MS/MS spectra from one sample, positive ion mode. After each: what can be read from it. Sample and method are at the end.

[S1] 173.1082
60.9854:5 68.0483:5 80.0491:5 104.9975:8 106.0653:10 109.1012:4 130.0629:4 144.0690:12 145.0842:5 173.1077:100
Fragments with one fitting formula: 109.1012 C8H13+, 106.0653 C7H8N+, 80.0491 C5H6N+. No confident formula. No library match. Observed at 0.8 min.

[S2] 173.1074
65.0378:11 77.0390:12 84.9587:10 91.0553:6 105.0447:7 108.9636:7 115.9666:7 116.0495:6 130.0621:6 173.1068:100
Ion formula probably C11H13N2+. Observed at 0.8 min.

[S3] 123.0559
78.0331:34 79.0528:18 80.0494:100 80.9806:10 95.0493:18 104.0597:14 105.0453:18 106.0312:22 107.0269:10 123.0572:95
Losses from the precursor: H2O to 105.0453, HNCO to 80.0494. Fragments with one fitting formula: 105.0453 C6H5N2+, 95.0493 C6H7O+, 80.0494 C5H6N+. No confident formula. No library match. Observed at 0.8 min.

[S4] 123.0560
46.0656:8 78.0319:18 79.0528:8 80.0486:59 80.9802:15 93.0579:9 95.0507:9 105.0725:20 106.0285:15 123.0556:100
Fragments with one fitting formula: 46.0656 C2H8N+. No confident formula. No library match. Observed at 0.8 min.

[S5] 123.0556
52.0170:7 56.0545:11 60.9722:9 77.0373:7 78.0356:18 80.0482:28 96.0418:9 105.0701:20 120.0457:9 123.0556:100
Ion C6H7N2O+, likely [M+H]+ of C6H6N2O; structure open. Observed at 0.8 min.

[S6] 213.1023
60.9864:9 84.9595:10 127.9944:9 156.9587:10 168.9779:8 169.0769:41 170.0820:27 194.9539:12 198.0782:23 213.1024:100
Ion C13H13N2O+, likely [M+H]+ of C13H12N2O; structure open. Observed at 0.8 min.

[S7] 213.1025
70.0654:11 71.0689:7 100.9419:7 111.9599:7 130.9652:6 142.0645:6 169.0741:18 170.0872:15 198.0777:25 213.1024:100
Ion C13H13N2O+, likely [M+H]+ of C13H12N2O; structure open. Observed at 0.8 min.

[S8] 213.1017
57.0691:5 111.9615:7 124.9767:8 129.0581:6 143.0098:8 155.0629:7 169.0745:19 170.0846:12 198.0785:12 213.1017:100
Ion formula probably C13H13N2O+. Observed at 0.9 min.

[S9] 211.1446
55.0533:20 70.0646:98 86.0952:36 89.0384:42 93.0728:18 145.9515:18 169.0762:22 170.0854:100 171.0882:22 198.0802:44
Ion formula probably C11H19N2O2+. A better scan would help confirm this. Some main peaks are unassigned, so the spectrum may be mixed. Observed at 0.9 min.

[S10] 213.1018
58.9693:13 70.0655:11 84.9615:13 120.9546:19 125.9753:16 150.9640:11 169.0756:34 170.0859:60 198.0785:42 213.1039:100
Ion C13H13N2O+, likely [M+H]+ of C13H12N2O; structure open. Observed at 0.9 min.

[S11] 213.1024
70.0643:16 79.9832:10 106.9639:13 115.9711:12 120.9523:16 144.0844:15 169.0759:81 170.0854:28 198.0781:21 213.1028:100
[M+H]+ of C13H12N2O; a weak lead is Harmine, COc1ccc2c(c1)[nH]c1c(C)nccc12 or something close to it. Observed at 0.9 min.

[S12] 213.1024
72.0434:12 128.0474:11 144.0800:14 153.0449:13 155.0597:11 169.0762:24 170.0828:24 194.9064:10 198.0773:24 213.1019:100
Ion C13H13N2O+, likely [M+H]+ of C13H12N2O; structure open. Observed at 0.9 min.

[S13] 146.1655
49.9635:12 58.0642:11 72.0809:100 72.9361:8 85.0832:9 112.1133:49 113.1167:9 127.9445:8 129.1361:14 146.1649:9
Likely spermidine, NCCCCNCCCN (C7H19N3, [M+H]+). Class: Organonitrogen compounds. A better scan would help confirm this. Observed at 1.0 min.
Annotated peaks: 146.1649 = C7H20N3+ (precursor); 72.0809 = C4H10N+ from *CCCCN
Chance of each structure for C7H19N3 [M+H]+: spermidine, NCCCCNCCCN: 89%; not listed: 11%

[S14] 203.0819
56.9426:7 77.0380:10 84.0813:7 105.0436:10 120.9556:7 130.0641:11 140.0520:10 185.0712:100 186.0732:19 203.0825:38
Tentatively Vasicinone, O=c1c2ccccc2nc2n1CCC2O (C11H10N2O2, [M+H]+). A better scan would help confirm this. Observed at 1.0 min.
Annotated peaks: 203.0825 = C11H11N2O2+ (precursor); 185.0712 = C11H9N2O+ (loss of H2O); 77.0380 = C6H5+
Chance of each structure for C11H10N2O2 [M+H]+: Vasicinone, O=c1c2ccccc2nc2n1CCC2O: 57%; not listed: 43%

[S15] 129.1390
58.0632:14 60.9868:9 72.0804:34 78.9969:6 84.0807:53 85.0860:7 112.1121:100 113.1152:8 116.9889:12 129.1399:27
Ion C7H17N2+, likely [M+H]+ of C7H16N2; structure open. A better scan would help confirm this. Observed at 1.0 min.
Annotated peaks: 129.1399 = C7H17N2+ (precursor); 112.1121 = C7H14N+ (loss of NH3); 84.0807 = C5H10N+ (loss of C2H7N); 72.0804 = C4H10N+ (loss of C3H7N)

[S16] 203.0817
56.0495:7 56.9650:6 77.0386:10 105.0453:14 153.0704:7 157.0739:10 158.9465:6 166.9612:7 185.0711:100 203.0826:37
Tentatively Vasicinone, O=c1c2ccccc2nc2n1CCC2O (C11H10N2O2, [M+H]+). Observed at 1.0 min.
Annotated peaks: 203.0826 = C11H11N2O2+ (precursor); 185.0711 = C11H9N2O+ (loss of H2O); 105.0453 = C6H5N2+ (loss of C5H6O2); 77.0386 = C6H5+; 56.0495 = C3H6N+
Chance of each structure for C11H10N2O2 [M+H]+: Vasicinone, O=c1c2ccccc2nc2n1CCC2O: 58%; not listed: 42%

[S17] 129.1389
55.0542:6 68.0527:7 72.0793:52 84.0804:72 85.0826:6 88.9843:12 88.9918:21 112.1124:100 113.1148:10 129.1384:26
Ion C7H17N2+, likely [M+H]+ of C7H16N2; structure open. A better scan would help confirm this. Observed at 1.0 min.
Annotated peaks: 129.1384 = C7H17N2+ (precursor); 112.1124 = C7H14N+ (loss of NH3); 84.0804 = C5H10N+ (loss of C2H7N); 55.0542 = C4H7+ (loss of C3H10N2)

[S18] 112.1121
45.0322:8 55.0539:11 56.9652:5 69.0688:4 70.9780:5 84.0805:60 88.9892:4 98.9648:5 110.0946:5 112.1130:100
Ion formula C7H14N+; adduct and structure open. A better scan would help confirm this. Observed at 1.0 min.
Annotated peaks: 112.1130 = C7H14N+ (precursor); 84.0805 = C5H10N+ (loss of C2H4); 55.0539 = C4H7+ (loss of C3H7N)

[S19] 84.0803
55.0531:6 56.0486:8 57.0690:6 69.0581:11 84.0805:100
Ion formula probably C5H10N+. Observed at 1.0 min.
Annotated peaks: 84.0805 = C5H10N+ (precursor); 56.0486 = C3H6N+ (loss of C2H4)
Chance of each structure for C5H9N [M+H]+: Pentanenitrile, CCCCC#N: 30%; not listed: 70%

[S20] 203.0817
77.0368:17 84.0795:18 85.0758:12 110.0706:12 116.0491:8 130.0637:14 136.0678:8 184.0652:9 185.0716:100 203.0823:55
Tentatively Vasicinone, O=c1c2ccccc2nc2n1CCC2O (C11H10N2O2, [M+H]+). Class: Diazanaphthalenes. Observed at 1.0 min.
Annotated peaks: 203.0823 = C11H11N2O2+ (precursor); 185.0716 = C11H9N2O+ (loss of H2O); 116.0491 = C8H6N+ (loss of C3H5NO2)
Chance of each structure for C11H10N2O2 [M+H]+: Vasicinone, O=c1c2ccccc2nc2n1CCC2O: 58%; not listed: 42%

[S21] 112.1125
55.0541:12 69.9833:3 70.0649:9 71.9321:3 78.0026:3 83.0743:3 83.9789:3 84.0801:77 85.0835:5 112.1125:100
Ion formula C7H14N+; adduct and structure open. A better scan would help confirm this. Observed at 1.0 min.
Annotated peaks: 112.1125 = C7H14N+ (precursor); 84.0801 = C5H10N+ (loss of C2H4); 70.0649 = C4H8N+ (loss of C3H6); 55.0541 = C4H7+ (loss of C3H7N)

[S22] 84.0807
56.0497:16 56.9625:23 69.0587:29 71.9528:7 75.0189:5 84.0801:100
Ion formula C5H10N+; adduct and structure open. May be an in-source fragment. Observed at 1.0 min.

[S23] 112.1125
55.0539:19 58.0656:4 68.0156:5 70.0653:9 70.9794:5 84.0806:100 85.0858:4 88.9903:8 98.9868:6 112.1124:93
Ion formula C7H14N+; adduct and structure open. A better scan would help confirm this. Observed at 1.0 min.
Annotated peaks: 112.1124 = C7H14N+ (precursor); 84.0806 = C5H10N+ (loss of C2H4); 70.0653 = C4H8N+ (loss of C3H6); 58.0656 = C3H8N+ (loss of C4H6); 55.0539 = C4H7+ (loss of C3H7N)

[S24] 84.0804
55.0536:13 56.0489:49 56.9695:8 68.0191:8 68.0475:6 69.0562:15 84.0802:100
Ion formula C5H10N+; adduct and structure open. A better scan would help confirm this. Observed at 1.0 min.
Annotated peaks: 84.0802 = C5H10N+ (precursor); 56.0489 = C3H6N+ (loss of C2H4); 55.0536 = C4H7+ (loss of CH3N)

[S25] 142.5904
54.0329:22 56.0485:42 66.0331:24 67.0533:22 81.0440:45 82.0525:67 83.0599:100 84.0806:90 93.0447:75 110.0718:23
No confident formula. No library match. Observed at 1.0 min.

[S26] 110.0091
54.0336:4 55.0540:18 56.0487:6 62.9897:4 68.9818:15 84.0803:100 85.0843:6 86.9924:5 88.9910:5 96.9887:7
Probably not a sample metabolite as such: magnesium adduct ion, MgC3H4NO2+. A better scan would help confirm this. Observed at 1.0 min.

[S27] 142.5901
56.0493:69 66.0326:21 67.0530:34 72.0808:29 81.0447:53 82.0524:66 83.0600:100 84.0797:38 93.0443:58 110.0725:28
No confident formula. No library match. Observed at 1.0 min.

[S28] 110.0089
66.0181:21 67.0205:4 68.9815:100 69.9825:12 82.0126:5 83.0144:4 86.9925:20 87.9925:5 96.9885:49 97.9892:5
Probably not a sample metabolite as such: magnesium adduct ion, MgC3H4NO2+. Observed at 1.0 min.

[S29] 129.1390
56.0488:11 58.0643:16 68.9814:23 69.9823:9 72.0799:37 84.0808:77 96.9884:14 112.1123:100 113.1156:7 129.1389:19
Ion C7H17N2+, likely [M+H]+ of C7H16N2; structure open. A better scan would help confirm this. Observed at 1.0 min.
Annotated peaks: 129.1389 = C7H17N2+ (precursor); 112.1123 = C7H14N+ (loss of NH3); 84.0808 = C5H10N+ (loss of C2H7N); 72.0799 = C4H10N+ (loss of C3H7N); 58.0643 = C3H8N+ (loss of C4H9N); 56.0488 = C3H6N+ (loss of C4H11N)

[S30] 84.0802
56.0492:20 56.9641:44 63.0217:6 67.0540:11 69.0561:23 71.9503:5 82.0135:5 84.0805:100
Losses from the precursor: NH3 to 67.0540, C2H4 to 56.0492. Fragments with one fitting formula: 67.0540 C5H7+, 56.0492 C3H6N+. No confident formula. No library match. Observed at 1.0 min.

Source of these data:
Sample origin: Pseudomonas aeruginosa
Acquired on: timsTOF Pro
Study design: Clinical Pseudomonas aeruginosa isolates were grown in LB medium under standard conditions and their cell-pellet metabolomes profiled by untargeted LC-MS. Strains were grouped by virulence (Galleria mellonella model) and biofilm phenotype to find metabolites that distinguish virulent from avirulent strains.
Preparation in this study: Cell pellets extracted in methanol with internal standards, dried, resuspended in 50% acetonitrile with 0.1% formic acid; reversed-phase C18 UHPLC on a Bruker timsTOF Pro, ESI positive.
Material: bacterial cell pellet
Extract: methanol
Time: grown to OD600 about 2
Medium: LB medium
Method: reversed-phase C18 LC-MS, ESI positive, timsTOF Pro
Strain: isolate ZG302383
Study: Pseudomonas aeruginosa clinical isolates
